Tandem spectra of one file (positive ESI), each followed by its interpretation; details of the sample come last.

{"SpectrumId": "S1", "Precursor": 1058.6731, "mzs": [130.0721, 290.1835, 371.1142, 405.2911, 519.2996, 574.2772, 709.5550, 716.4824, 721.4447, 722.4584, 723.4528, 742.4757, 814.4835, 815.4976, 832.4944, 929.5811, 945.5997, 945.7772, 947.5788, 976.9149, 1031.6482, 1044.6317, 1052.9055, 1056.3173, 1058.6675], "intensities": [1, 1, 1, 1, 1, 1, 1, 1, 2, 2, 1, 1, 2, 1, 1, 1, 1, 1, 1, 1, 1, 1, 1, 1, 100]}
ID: C53H93N7NaO13+; most likely C53H93N7O13 as [M+Na]+. No structure assigned. Likely class: Peptidomimetics. RT 30.8 min.
Assigned peaks: 1058.6675: precursor; 1031.6482: C52H92N6NaO13+ (HCN lost)
Candidates for C53H93N7O13 [M+Na]+, with the chance of each: CC(C)CCCCCCCCCCC1OC(=O)C(CC(C)C)NC(=O)C(CC(C)C)NC(=O)C(CC(=O)O)NC(=O)C(C(C)C)NC(=O)C(CC(C)C)NC(=O)C(CC(C)C)NC(=O)C(CCC(=O)O)NC1=O (0.20); Surfactin C, CC(C)CCCCCCCCCC1CC(O)=NC(CCC(=O)O)C(O)=NC(CC(C)C)C(O)=NC(CC(C)C)C(O)=NC(C(C)C)C(O)=NC(CC(=O)O)C(O)=NC(CC(C)C)C(O)=NC(CC(C)C)C(=O)O1 (0.09); CCC(C)CCCCCCC1CC(=O)NC(CCC(=O)OC)C(=O)NC(CC(C)C)C(=O)NC(CC(C)C)C(=O)NC(C(C)C)C(=O)NC(CC(=O)OC)C(=O)NC(CC(C)C)C(=O)NC(CC(C)C)C(=O)O1 (0.05); CCC(C)C1NC(=O)C(CC(C)C)NC(=O)C(CC(C)C)NC(=O)C(CCC(=O)O)NC(=O)CC(CCCCCCCCC(C)C)OC(=O)C(CC(C)C)NC(=O)C(CC(C)C)NC(=O)C(CC(=O)O)NC1=O (in silico) (0.03); none of these (0.63)

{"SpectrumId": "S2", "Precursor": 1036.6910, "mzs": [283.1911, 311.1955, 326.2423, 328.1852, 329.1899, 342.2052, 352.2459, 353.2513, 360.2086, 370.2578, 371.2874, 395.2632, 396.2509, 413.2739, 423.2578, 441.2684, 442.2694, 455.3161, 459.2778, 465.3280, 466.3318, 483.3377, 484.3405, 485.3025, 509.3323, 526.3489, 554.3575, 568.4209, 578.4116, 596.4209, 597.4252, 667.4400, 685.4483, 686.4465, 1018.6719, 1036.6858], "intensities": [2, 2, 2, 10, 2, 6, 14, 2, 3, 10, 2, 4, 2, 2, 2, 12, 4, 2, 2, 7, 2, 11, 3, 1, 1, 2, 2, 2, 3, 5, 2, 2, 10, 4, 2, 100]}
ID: Tentatively Pumilacidin B, CC(C)CCCCCCCCCC1CC(=O)NC(CCC(=O)O)C(=O)NC(CC(C)C)C(=O)NC(CC(C)C)C(=O)NC(CC(C)C)C(=O)NC(CC(=O)O)C(=O)NC(CC(C)C)C(=O)NC(C(C)C)C(=O)O1 or a related isomer (C53H93N7O13, [M+H]+). RT 30.9 min.
Assigned peaks: 1036.6858: precursor; 1018.6719: C53H92N7O12+ (H2O lost); 326.2423: C17H32N3O3+

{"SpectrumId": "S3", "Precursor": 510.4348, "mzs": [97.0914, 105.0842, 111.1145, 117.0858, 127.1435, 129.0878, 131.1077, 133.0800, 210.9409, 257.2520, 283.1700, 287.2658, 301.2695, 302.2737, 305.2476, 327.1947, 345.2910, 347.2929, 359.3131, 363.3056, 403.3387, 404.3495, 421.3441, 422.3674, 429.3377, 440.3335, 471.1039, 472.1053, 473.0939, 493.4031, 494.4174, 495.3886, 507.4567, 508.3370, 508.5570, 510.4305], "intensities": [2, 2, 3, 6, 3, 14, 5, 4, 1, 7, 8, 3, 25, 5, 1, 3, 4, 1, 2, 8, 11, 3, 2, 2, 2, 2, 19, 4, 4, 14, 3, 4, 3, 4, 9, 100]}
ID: Ion formula probably C27H60NO7+. This scan alone may not settle the call. RT 31.9 min.

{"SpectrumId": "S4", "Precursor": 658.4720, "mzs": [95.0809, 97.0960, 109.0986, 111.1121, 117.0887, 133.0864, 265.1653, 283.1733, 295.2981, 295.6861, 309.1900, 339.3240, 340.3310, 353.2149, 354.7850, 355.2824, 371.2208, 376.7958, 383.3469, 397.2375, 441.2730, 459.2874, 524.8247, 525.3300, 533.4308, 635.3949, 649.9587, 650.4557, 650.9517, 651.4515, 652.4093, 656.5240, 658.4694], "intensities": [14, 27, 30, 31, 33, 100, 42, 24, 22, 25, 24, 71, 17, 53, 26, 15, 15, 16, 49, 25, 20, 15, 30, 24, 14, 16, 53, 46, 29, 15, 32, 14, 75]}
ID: Ion formula probably C32H68NO12+. RT 32.0 min.

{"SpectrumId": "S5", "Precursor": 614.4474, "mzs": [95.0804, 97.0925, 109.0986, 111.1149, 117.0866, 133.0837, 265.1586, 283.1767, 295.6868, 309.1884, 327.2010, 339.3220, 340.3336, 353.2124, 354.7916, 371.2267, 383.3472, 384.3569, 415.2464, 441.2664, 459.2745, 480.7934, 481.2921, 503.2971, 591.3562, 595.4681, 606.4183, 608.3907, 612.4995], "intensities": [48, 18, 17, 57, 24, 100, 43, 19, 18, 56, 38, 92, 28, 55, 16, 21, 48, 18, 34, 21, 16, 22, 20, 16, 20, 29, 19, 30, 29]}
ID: Ion formula probably C30H64NO11+. RT 32.1 min.

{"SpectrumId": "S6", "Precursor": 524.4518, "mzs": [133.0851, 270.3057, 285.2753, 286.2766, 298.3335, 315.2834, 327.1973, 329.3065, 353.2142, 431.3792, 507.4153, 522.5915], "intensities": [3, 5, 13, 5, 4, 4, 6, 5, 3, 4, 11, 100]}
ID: Ion formula probably C28H62NO7+. Some main peaks are unassigned, so the spectrum may be mixed. RT 32.4 min.

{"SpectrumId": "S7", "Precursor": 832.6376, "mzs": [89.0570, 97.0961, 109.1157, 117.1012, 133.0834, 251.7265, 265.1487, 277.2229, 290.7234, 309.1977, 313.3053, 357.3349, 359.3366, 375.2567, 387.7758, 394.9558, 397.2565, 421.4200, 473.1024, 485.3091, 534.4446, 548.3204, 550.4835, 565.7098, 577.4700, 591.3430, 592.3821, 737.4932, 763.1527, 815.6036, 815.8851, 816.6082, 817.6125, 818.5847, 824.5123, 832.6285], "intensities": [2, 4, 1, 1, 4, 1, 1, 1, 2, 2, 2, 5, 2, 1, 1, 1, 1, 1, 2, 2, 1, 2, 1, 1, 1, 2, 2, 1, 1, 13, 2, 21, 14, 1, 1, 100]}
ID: Ion formula probably C42H90NO14+. This scan alone may not settle the call. RT 32.5 min.
Assigned peaks: 832.6285: precursor; 816.6082: C41H86NO14+ (CH4 lost); 815.6036: C42H87O14+ (NH3 lost); 548.3204: C23H50NO13+; 397.2565: C22H37O6+; 357.3349: C22H45O3+; 313.3053: C20H41O2+

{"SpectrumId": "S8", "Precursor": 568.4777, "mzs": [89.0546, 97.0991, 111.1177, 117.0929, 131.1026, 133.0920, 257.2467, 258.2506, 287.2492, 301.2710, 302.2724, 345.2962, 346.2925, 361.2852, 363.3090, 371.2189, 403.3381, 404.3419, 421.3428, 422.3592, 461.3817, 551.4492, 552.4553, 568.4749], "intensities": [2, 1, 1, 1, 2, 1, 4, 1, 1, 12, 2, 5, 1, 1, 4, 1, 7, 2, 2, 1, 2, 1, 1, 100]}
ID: C30H66NO8+; most likely C30H62O8 as [M+NH4]+. No structure assigned. Likely class: Organooxygen compounds. RT 32.7 min.
Assigned peaks: 568.4749: precursor; 551.4492: C30H63O8+ (NH3 lost); 363.3090: C20H43O5+; 301.2710: C18H37O3+; 257.2467: C16H33O2+; 111.1177: C8H15+; 97.0991: C7H13+

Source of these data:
Species: Bacteria (unidentified marine isolate)
MS platform: micrOTOF-Q II
Preparation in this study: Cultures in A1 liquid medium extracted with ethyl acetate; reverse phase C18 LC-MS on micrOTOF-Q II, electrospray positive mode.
Insecticidal activity class: C
Medium: A1 liquid medium
Method: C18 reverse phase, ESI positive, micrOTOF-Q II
Extract: ethyl acetate
Material: bacterial culture extract
Project: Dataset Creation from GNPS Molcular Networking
